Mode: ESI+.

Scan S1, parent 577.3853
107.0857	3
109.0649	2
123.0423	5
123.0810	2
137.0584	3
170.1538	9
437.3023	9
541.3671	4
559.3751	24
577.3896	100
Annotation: Neutral losses: H2O to 559.3751. By mass alone: 170.1538 C10H20NO+, 109.0649 C7H9O+, 107.0857 C8H11+. Observed at 8.0 min.

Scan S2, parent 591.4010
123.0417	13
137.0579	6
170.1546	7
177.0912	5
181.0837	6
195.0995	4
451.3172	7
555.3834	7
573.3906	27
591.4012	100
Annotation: Neutral losses: H2O to 573.3906. By mass alone: 170.1546 C10H20NO+. Observed at 8.0 min.

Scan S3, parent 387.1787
95.0854	4	C7H11+
123.0419	5	C5H8NaO2+
123.0804	4
131.0856	3	C10H11+
145.1012	3	C11H13+
207.1570	4
225.1674	6
343.1897	3
369.1696	6
387.1781	100	C20H28NaO6+ precursor
Annotation: Ion formula probably C20H28NaO6+. Observed at 8.0 min.

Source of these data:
Source given for the study: environmental samples
MS platform: Q Exactive
Material: seawater dissolved organic matter extract
Extract: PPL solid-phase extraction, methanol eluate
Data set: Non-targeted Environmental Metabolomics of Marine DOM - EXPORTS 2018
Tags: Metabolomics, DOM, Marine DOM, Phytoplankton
